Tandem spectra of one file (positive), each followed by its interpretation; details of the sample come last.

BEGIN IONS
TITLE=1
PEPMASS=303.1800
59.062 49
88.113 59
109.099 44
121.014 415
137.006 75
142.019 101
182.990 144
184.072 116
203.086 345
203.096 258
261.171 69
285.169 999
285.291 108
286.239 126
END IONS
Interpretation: Losses from the precursor: H2O to 285.169. Low-mass fragments fit 88.113 C5H14N+. It comes off at 1.7 min.

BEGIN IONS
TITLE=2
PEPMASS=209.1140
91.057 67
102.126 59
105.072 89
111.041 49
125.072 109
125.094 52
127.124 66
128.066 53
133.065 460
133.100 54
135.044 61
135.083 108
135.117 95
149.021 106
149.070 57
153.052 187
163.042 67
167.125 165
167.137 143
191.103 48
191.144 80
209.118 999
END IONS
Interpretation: Losses from the precursor: H2O to 191.103, C4H8 to 153.052. It comes off at 0.5 min.

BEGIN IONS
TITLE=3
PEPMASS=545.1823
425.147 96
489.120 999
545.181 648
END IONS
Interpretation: Losses from the precursor: C4H8 to 489.120. Ranked ion formulas (unconfirmed): C32H30KN2O4+ (score 0.08, explains 79%). It comes off at 0.8 min.

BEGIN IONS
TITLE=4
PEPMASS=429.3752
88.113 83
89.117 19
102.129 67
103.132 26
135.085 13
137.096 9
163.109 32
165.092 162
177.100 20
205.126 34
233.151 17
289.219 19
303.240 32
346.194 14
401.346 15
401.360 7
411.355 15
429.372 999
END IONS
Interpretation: Ion formula probably C29H49O2+. A better scan would help confirm this. It comes off at 10.0 min.

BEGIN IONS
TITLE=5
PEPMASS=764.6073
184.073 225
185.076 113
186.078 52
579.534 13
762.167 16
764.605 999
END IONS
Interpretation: Probably PC 34:0, C42H84NO8P, as [M+H]+. What was isolated is the M+2 isotope of that ion. It comes off at 7.1 min.

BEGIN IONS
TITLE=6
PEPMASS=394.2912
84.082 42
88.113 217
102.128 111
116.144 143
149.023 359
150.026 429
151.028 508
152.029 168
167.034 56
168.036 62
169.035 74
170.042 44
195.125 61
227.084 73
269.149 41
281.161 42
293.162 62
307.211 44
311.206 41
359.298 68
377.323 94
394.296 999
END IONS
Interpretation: Low-mass fragments fit 116.144 C7H18N+, 102.128 C6H16N+, 88.113 C5H14N+. It comes off at 11.2 min.

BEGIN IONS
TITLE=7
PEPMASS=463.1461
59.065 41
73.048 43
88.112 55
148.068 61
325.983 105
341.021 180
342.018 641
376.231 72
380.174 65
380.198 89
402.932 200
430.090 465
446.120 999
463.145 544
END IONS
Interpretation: Losses from the precursor: NH3 to 446.120. Low-mass fragments fit 88.112 C5H14N+. It comes off at 17.6 min.

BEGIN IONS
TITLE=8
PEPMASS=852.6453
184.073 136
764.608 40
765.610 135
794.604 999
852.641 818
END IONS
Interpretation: C49H91NO8P+; most likely C49H90NO8P as [M+H]+. No structure assigned. It comes off at 7.1 min.
Peaks:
  184.073 = C5H15NO4P+
  794.604 = C46H85NO7P+ loss of C3H6O
  852.641 = precursor

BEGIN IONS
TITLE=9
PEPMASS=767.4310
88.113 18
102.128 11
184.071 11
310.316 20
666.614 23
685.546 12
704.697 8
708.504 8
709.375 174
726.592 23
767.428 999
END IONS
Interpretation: Low-mass fragments fit 102.128 C6H16N+, 88.113 C5H14N+. It comes off at 9.0 min.

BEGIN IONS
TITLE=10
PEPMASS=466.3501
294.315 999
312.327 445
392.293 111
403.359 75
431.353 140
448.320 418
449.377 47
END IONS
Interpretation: Ranked ion formulas (unconfirmed): C27H48NO5+ (score 0.41, explains 74%). It comes off at 2.8 min.

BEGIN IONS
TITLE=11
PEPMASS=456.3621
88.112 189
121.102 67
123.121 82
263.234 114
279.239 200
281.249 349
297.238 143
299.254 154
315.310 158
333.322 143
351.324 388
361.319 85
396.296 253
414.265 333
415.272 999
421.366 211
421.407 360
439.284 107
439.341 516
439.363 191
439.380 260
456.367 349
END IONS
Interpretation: Low-mass fragments fit 121.102 C9H13+, 88.112 C5H14N+. It comes off at 4.0 min.

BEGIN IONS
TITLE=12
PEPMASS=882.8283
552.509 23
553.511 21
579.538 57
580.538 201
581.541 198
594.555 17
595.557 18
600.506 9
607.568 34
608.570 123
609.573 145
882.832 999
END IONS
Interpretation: Ion formula probably C55H110NO6+. Likely class: Glycerolipids. What was isolated is the M+2 isotope of that ion. It comes off at 11.0 min.

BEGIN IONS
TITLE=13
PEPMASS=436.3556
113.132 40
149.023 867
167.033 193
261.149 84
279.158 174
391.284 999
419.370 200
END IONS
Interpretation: Ranked ion formulas (unconfirmed): C23H51NO4P+ (score 0.13, explains 75%). It comes off at 3.6 min.

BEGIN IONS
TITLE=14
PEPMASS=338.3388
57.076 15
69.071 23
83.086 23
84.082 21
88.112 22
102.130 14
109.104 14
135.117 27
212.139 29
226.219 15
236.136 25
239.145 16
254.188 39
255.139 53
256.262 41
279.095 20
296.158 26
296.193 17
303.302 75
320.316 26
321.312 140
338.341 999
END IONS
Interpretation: Ion formula probably C22H44NO+. A better scan would help confirm this. It comes off at 3.7 min.

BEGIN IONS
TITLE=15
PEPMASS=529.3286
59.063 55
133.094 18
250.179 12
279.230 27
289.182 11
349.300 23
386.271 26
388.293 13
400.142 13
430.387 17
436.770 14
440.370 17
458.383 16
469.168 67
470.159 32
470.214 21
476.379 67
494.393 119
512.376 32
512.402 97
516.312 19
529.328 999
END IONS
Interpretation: Ion formula probably C30H50KO5+. This ion alone may not settle the call. It comes off at 1.2 min.

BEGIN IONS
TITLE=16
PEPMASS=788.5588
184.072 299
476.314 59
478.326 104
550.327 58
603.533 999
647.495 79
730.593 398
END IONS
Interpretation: Ion formula probably C46H79NO7P+. This ion alone may not settle the call. It comes off at 6.0 min.
Peaks:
  184.072 = C5H15NO4P+
  476.314 = C24H47NO6P+
  478.326 = C24H49NO6P+
  550.327 = C30H49NO6P+
  603.533 = C39H71O4+

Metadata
Source: Homo sapiens
Sample metadata: clinical group: healthy control; treatment: rest; method: reversed-phase LC-MS, positive mode, QTOF; material: plasma
Dataset: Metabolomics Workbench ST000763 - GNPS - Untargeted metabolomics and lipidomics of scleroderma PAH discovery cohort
